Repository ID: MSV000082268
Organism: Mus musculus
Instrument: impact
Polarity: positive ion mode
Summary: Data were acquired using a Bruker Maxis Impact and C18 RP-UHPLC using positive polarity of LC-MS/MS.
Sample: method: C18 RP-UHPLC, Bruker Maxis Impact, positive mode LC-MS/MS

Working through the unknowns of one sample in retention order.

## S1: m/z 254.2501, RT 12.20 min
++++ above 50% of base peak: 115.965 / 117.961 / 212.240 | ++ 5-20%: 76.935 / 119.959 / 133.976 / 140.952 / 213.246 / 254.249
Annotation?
Likely inorganic or metal-containing ion. Estimated probability 0.80.

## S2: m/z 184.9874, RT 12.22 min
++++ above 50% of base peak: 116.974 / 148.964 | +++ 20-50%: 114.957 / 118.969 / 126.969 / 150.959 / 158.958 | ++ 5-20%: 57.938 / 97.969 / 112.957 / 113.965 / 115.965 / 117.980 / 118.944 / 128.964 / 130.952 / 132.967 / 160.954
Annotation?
Likely inorganic or metal-containing ion. Estimated probability 0.80.

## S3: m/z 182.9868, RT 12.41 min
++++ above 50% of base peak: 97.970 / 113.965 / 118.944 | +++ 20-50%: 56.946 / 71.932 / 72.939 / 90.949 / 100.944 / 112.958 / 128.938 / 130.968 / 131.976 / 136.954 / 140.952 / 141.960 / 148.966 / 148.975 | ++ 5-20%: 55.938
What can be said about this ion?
Likely inorganic or metal-containing ion. A better scan would help confirm this. Estimated probability 0.76.
